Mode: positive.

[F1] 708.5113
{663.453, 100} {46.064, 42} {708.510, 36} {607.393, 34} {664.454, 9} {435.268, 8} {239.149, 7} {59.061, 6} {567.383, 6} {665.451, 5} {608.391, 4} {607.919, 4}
Precursor loses C2H7N to 663.453. By mass alone: 46.064 C2H8N+. No formula scored well. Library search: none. Elutes at 16.3 min.

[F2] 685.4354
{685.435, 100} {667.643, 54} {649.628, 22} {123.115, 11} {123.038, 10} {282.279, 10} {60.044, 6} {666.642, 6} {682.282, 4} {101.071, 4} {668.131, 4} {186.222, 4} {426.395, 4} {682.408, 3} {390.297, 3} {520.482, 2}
Tentative composition C42H63NaO4P+. Another ion of the same compound would help confirm this. Elutes at 16.3 min.

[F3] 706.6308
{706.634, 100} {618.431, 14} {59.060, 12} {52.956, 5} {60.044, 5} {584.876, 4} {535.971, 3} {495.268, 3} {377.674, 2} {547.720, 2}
The ion is C42H85NNaO5+. Another ion of the same compound would help confirm this. Elutes at 16.5 min.

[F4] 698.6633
{680.653, 100} [C43H86NO4+ (loss of H2O)] {698.664, 55} [precursor] {282.280, 28} [C18H36NO+] {60.044, 13} [C2H6NO+] {300.286, 11} {310.306, 9} {662.642, 9} [C43H84NO3+ (loss of 2 H2O)] {304.279, 7} {632.629, 7} [C42H82NO2+ (loss of CH6O3)] {453.354, 6} {264.269, 6} [C18H34N+] {440.401, 5} {282.727, 5} {495.380, 4}
A weak lead: Cer 43:0;O4, C43H87NO5, [M+H]+. Elutes at 16.5 min.

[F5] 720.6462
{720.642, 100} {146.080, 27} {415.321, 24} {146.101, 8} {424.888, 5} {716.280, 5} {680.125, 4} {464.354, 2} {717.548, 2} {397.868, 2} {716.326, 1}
Tentative composition C43H87NNaO5+. Another ion of the same compound would help confirm this. Elutes at 16.6 min.

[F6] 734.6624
{734.665, 100} [precursor] {43.017, 11} [C2H3O+] {368.311, 7} [C20H43NNaO3+] {59.062, 3} {730.663, 3} {671.286, 3} {730.492, 2} {671.323, 1} {494.929, 1} {409.217, 1} {125.026, 1} {129.054, 1} [C6H9O3+]
Probably Cer 44:0;O4, C44H89NO5, as [M+Na]+. Another ion of the same compound would help confirm this. Elutes at 16.7 min.

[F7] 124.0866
{42.034, 100} [C2H4N+ (loss of C4H6N2)] {42.075, 29} {42.171, 13}
Ion C6H10N3+, likely [M+H]+ of C6H9N3; structure open. This scan alone may not settle the call. Elutes at 16.8 min.
Ranked candidates for C6H9N3 [M+H]+: 0.28 2,4,6-trimethyl-1,3,5-triazine, Cc1nc(C)nc(C)n1 | 0.72 none of these

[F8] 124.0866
{42.033, 100} [C2H4N+ (loss of C4H6N2)] {64.031, 35} [C5H4+•] {42.189, 10}
Ion C6H10N3+, likely [M+H]+ of C6H9N3; structure open. This scan alone may not settle the call. Elutes at 17.0 min.

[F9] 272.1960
{88.075, 100} [C4H10NO+] {272.198, 97} [precursor] {156.103, 21} {126.093, 21} {185.125, 21} {197.128, 12} [C10H17N2O2+ (loss of C3H9NO)] {128.106, 10} [C7H14NO+] {100.112, 7} [C6H14N+]
Ion C13H26N3O3+, likely [M+H]+ of C13H25N3O3; structure open. This scan alone may not settle the call. Elutes at 17.1 min.

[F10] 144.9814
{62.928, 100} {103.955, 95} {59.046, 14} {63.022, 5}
Reads as inorganic or metal-containing ion. Elutes at 17.3 min.

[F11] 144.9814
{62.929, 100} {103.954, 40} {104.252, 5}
Reads as inorganic or metal-containing ion. Elutes at 17.4 min.

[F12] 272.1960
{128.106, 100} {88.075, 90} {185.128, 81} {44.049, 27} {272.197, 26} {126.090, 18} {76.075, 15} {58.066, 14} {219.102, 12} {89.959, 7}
Tentative formulas, best first: C13H26N3O3+ (score 0.70, explains 72%). Top candidate: [M+H]+ of C13H25N3O3. If C13H26N3O3+: assigned ions: 185.128 C9H17N2O2+, 128.106 C7H14NO+, 88.075 C4H10NO+, 76.075 C3H10NO+, 58.066 C3H8N+, 44.049 C2H6N+. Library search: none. Elutes at 17.6 min.

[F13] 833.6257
{833.625, 100} [precursor] {553.385, 25} {95.087, 16} {235.132, 15} [C14H19O3+] {599.499, 11} {506.309, 5} {361.018, 5} {393.021, 3} {621.490, 2} [C41H65O4+] {622.267, 2} {531.401, 2} {829.269, 2} {553.441, 1} [C31H62NaO6+] {95.131, 1}
Tentative composition C51H86NaO7+. This scan alone may not settle the call. Elutes at 17.7 min.
Ranked candidates for C51H86O7 [M+Na]+: 0.16 CCC=CCC1C(O)CCC1CC(=O)OCC(COC(=O)CCCCCCCC=CCC=CCCCCC)OC(=O)CCCCCCCC=CCC=CCCCCC | 0.06 CCC=CCC1C(O)CCC1CC(=O)OC(COC(=O)CCCCCCCC=CCC=CCCCCC)COC(=O)CCCCCCCC=CCC=CCCCCC | 0.78 none of these

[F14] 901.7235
{901.727, 100} [precursor] {621.485, 40} {599.504, 12} [C39H67O4+] {303.226, 11} {97.102, 11} {623.509, 4} {616.490, 3} {897.733, 2} {93.069, 2} [C7H9+] {601.515, 2} {626.411, 2} {896.143, 2}
Tentative composition C57H98NaO6+. Elutes at 17.7 min.

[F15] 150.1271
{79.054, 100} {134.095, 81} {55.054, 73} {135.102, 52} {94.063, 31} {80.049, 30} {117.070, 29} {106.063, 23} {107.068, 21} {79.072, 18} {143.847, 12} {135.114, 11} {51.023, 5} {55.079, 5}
The ion is C10H16N+. Elutes at 17.7 min.

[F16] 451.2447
{109.102, 100} [C8H13+] {130.109, 26} {109.130, 14} {123.099, 10} {250.163, 8}
Tentative composition C26H36NaO5+. This scan alone may not settle the call. Elutes at 18.0 min.
Ranked candidates for C26H36O5 [M+Na]+: 0.13 Dicirenone, CC(C)OC(=O)C1CC2=CC(=O)CCC2(C)C2CCC3(C)C(CCC34CCC(=O)O4)C12 | 0.87 none of these

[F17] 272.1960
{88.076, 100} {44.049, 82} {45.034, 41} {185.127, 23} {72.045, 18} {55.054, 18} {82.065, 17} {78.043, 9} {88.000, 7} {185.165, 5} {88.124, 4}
Tentative formulas, best first: C13H26N3O3+ (score 0.68, explains 91%). Top candidate: [M+H]+ of C13H25N3O3. If C13H26N3O3+: assigned ions: 185.165 C10H21N2O+, 185.127 C9H17N2O2+, 88.076 C4H10NO+, 82.065 C5H8N+, 72.045 C3H6NO+, 55.054 C4H7+, 45.034 C2H5O+, 44.049 C2H6N+. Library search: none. Elutes at 18.0 min.

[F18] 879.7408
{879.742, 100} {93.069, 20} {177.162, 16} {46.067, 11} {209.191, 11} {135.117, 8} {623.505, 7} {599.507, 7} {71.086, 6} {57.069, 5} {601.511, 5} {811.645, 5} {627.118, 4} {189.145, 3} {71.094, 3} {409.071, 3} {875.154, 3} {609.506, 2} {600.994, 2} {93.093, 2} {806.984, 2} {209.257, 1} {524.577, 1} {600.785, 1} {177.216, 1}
Ion C57H99O6+, likely [M+H]+ of C57H98O6; structure open. Elutes at 18.2 min.

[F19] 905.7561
{905.753, 100} [precursor] {625.514, 25} {109.100, 12} {235.125, 12} {599.504, 8} [C39H67O4+] {604.541, 8} {623.492, 8} {600.504, 6} {557.408, 6} {67.055, 5} [C5H7+] {603.532, 5} {598.482, 4} {623.584, 3} {235.145, 3} {598.523, 3} {900.428, 2} {623.947, 2} {622.221, 1} {601.528, 1} [C41H70NaO+]
Tentative composition C57H102NaO6+. Elutes at 18.2 min.

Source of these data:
Source: Aspergillus section Flavi
Mass spectrometer: Agilent Quadrupole Time-of-Flight LC/MS
Medium: Czapek yeast agar (CYA)
Time: 7 days
Material: agar culture plugs
Extract: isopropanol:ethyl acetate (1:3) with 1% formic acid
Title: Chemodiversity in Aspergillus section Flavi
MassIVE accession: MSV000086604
